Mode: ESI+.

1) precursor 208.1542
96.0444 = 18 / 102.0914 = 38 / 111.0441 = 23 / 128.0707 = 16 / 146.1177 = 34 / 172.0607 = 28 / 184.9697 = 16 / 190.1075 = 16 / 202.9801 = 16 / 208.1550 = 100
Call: Tentative composition C9H22NO4+. (p = 0.57). Eluted at 0.3 min.
Peak formulas, by exact mass: 208.1550: precursor; 146.1177: C7H16NO2+ (loss of C2H6O2); 128.0707: C6H10NO2+ (loss of C3H12O2); 111.0441: C6H7O2+ (loss of C3H15NO2); 102.0914: C5H12NO+; 96.0444: C5H6NO+

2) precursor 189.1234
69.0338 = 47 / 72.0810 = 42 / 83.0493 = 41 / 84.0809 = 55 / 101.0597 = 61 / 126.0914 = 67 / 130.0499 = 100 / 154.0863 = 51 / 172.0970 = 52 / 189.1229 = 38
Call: C8H17N2O3+; most likely C8H16N2O3 as [M+H]+. No structure assigned. (p = 0.82). Eluted at 0.3 min.
Peak formulas, by exact mass: 189.1229: precursor; 172.0970: C8H14NO3+ (loss of NH3); 154.0863: C8H12NO2+ (loss of H2O + NH3); 130.0499: C5H8NO3+ (loss of C3H9N); 126.0914: C7H12NO+ (loss of CH5NO2); 101.0597: C5H9O2+ (loss of C3H8N2O); 84.0809: C5H10N+; 83.0493: C5H7O+; 72.0810: C4H10N+; 69.0338: C4H5O+

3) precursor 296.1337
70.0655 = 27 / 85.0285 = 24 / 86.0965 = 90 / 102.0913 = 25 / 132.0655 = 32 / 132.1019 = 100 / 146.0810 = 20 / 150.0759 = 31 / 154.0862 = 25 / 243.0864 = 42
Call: The ion is C11H22NO8+. This scan alone may not settle the call. (p = 0.93). Eluted at 0.4 min.
Peak formulas, by exact mass: 243.0864: C11H15O6+ (loss of 2 H2O + NH3); 154.0862: C8H12NO2+; 150.0759: C5H12NO4+; 85.0285: C4H5O2+

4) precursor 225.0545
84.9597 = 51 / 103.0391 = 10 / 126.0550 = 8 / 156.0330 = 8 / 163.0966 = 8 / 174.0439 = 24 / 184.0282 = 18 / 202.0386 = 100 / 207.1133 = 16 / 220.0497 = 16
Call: Likely calcium adduct ion: CaC8H13N2O3+. (p = 0.78). Eluted at 0.5 min.

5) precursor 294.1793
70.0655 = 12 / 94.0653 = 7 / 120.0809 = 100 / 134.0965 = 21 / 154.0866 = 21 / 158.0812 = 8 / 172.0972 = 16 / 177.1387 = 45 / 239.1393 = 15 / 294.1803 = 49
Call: Low-mass fragments fit 172.0972 C8H14NO3+, 158.0812 C7H12NO3+, 154.0866 C8H12NO2+, 94.0653 C6H8N+, 70.0655 C4H8N+. Eluted at 0.5 min.

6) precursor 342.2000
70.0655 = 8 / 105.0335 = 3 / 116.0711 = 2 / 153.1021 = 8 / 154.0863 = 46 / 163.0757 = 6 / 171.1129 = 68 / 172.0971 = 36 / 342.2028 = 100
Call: Tentative composition C16H28N3O5+. (p = 0.54). Eluted at 0.6 min.
Peak formulas, by exact mass: 342.2028: precursor; 172.0971: C8H14NO3+; 171.1129: C8H15N2O2+; 163.0757: C10H11O2+; 154.0863: C8H12NO2+; 153.1021: C8H13N2O+; 105.0335: C7H5O+; 70.0655: C4H8N+

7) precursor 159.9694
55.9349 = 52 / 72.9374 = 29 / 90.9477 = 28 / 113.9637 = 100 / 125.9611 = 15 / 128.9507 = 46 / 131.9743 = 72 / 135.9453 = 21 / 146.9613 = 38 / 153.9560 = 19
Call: Reads as inorganic or metal-containing ion. (p = 0.80). Eluted at 0.6 min.

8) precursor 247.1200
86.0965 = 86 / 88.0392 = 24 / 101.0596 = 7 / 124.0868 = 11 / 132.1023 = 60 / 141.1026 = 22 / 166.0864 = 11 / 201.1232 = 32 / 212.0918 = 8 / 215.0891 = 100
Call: Low-mass fragments fit 141.1026 C7H13N2O+, 132.1023 C6H14NO2+, 124.0868 C6H10N3+, 88.0392 C3H6NO2+, 86.0965 C5H12N+. Eluted at 0.6 min.

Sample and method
Organism: Homo sapiens
Acquired on: Q Exactive
Preparation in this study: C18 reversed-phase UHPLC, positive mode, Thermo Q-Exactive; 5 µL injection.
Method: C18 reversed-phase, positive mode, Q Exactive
Time: waking
Title: SEED - - part 1 Jan 2018
Accession: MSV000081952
